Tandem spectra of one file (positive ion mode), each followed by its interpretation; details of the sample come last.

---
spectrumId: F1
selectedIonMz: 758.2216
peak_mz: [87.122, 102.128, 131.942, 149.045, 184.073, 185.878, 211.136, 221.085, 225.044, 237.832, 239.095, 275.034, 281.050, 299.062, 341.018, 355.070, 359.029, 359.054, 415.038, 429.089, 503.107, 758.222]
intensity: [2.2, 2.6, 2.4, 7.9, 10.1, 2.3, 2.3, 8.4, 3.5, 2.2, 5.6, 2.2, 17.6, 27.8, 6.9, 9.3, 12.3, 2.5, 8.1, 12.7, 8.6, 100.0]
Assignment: Not annotated. Observed at 699 s. Collision energy 21.

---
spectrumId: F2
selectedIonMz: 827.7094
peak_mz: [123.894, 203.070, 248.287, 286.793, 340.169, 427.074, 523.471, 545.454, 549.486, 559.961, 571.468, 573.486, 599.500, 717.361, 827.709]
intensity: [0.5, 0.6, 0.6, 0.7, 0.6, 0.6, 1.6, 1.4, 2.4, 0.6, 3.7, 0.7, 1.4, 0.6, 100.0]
assignment: [null, "C12H11O3+", null, null, null, null, "C33H63O4+", "C33H62NaO4+", null, null, "C35H64NaO4+", "C35H66NaO4+", "C37H68NaO4+", null, "C51H96NaO6+ precursor"]
Assignment: C51H96NaO6+; most likely C51H96O6 as [M+Na]+. No structure assigned. Confidence 0.78. Observed at 707 s. Collision energy 21.

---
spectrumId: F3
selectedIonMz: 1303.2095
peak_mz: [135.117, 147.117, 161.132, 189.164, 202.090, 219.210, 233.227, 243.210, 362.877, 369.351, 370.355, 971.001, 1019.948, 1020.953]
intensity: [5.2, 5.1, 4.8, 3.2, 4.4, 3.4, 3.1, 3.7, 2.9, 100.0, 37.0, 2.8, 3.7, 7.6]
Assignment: Unknown. Observed at 739 s. Collision energy 21.

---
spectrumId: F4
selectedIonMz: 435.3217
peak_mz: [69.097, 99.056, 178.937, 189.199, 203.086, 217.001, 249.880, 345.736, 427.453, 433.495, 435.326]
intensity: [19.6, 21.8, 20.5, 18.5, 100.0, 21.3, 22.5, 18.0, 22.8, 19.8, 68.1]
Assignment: Tentative formulas, best first: C25H43N2O4+ (29% of fragment height). Observed at 748 s. Collision energy 21.

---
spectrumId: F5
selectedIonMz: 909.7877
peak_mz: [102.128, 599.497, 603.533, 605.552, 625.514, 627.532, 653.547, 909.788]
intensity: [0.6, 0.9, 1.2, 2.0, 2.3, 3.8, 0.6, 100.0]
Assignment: Tentative composition C57H106NaO6+. Observed at 762 s. Collision energy 21.

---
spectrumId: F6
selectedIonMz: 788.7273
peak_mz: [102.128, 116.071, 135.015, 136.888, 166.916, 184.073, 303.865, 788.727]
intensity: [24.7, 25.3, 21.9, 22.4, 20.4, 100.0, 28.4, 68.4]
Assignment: No confident match or formula. Observed at 762 s. Collision energy 21.

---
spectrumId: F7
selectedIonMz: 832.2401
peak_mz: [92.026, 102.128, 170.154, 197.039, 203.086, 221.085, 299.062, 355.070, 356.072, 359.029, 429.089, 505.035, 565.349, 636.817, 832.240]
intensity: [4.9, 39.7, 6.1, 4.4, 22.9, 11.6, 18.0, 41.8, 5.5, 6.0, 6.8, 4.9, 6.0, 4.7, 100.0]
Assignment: Reads as siloxane background ion. This scan alone may not settle the call. Confidence 0.93. The spectrum may be mixed. Observed at 762 s. Collision energy 21.

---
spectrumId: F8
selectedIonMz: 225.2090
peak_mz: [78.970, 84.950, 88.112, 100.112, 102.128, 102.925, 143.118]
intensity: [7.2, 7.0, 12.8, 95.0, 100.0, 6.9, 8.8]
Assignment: No annotation. The spectrum may be mixed. Observed at 788 s. Collision energy 21.

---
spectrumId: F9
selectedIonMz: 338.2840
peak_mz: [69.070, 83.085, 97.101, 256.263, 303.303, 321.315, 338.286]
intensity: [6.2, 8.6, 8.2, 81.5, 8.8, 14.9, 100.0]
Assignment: Not annotated. The spectrum may be mixed. Observed at 792 s. Collision energy 21.

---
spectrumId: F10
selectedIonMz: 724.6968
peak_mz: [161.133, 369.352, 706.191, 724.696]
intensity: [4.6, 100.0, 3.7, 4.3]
assignment: ["C12H17+", "C27H45+", null, "C49H90NO2+ precursor"]
Assignment: Probably CE 22:1, C49H86O2, as [M+NH4]+. Confidence 0.81. Observed at 793 s. Collision energy 21.

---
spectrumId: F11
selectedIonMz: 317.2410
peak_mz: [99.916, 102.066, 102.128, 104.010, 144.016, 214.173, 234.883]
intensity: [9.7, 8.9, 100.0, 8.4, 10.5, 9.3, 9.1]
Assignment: Unassigned. Observed at 802 s. Collision energy 21.

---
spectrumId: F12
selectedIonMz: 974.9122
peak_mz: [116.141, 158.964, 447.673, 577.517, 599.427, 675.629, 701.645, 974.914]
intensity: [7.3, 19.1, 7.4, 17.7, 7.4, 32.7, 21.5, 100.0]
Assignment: Tentative composition C62H120NO6+. Observed at 821 s. Collision energy 21.

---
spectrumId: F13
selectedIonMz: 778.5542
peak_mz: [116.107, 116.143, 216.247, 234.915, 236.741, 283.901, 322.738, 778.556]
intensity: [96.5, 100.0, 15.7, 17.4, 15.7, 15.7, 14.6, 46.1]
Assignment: No annotation. Observed at 838 s. Collision energy 21.

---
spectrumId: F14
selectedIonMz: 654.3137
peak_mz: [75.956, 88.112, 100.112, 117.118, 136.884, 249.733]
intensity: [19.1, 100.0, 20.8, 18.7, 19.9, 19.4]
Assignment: Unknown. Observed at 881 s. Collision energy 21.

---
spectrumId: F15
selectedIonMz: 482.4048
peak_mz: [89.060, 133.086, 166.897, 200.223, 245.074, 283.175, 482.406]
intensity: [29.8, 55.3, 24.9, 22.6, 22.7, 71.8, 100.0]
assignment: [null, null, null, null, null, "C12H27O7+", "C25H56NO7+ precursor"]
Assignment: Tentatively CCCCCCCCCCCCCOCCOCCOCCOCCOCCOCCO or a related isomer (C25H52O7, [M+NH4]+). Confidence 0.51. Observed at 887 s. Collision energy 21.
Ranked candidates for C25H52O7 [M+NH4]+: 0.30 CCCCCCCCCCCCCOCCOCCOCCOCCOCCOCCO; 0.70 none of these

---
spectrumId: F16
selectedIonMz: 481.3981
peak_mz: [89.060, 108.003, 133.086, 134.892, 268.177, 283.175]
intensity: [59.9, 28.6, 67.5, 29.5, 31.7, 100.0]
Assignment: Tentative composition C28H53N2O4+. This ion alone may not settle the call. Observed at 925 s. Collision energy 21.

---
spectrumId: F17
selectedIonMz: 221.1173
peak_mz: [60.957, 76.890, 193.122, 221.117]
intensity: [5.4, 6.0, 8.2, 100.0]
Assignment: Tentative composition C13H17O3+. Observed at 998 s. Collision energy 21.

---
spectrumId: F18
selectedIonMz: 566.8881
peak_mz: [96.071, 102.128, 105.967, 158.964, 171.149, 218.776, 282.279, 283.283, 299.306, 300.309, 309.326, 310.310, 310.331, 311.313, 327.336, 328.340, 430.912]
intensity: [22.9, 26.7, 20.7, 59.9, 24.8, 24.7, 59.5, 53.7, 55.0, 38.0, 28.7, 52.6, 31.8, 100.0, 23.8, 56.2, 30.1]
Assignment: Not annotated. The spectrum may be mixed. Observed at 1026 s. Collision energy 21.

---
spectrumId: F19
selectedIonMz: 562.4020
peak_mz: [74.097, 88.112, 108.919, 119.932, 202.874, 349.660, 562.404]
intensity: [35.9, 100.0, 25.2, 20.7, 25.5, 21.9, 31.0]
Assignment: Tentative formulas, best first: C33H57NO4P+ (45% of fragment height). Observed at 1033 s. Collision energy 21.

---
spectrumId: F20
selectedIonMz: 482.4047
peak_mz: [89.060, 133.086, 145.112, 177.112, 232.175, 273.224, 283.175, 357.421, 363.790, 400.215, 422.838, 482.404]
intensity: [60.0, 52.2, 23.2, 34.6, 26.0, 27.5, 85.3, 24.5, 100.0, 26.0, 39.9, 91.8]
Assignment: Tentative composition C25H56NO7+. The call may need more than this one scan. The spectrum may be mixed. Observed at 1072 s. Collision energy 21.

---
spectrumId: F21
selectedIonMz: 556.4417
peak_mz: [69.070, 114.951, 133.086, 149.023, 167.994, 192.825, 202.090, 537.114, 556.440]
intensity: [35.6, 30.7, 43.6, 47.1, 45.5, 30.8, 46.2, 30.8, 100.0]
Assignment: Tentative composition C28H62NO9+. Observed at 1080 s. Collision energy 21.

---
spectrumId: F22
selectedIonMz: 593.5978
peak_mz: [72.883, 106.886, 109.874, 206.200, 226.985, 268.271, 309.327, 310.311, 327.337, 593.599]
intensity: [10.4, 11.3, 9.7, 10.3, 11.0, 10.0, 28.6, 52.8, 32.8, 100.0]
assignment: [null, null, null, null, null, null, "C20H41N2+", "C20H40NO+", "C20H43N2O+", "C38H77N2O2+ precursor"]
Assignment: Tentative composition C38H77N2O2+. The call may need more than this one scan. Confidence 0.74. Observed at 1092 s. Collision energy 21.
Ranked candidates for C38H76N2O2 [M+H]+: 0.41 CCCCCCCCCCCCCCCCCC(=O)NCCNC(=O)CCCCCCCCCCCCCCCCC; 0.59 none of these

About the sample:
Sample origin: Homo sapiens; human cytomegalovirus
Acquired on: Thermo Orbitrap Exploris 240
This injection: treatment: HCMV infection with phosphonoacetic acid; strain: primary human foreskin fibroblasts (HFF); time: 72 hours post infection; material: cultured primary fibroblast cells; dose: 100 ug/mL; method: positive mode, reversed phase C18
Study: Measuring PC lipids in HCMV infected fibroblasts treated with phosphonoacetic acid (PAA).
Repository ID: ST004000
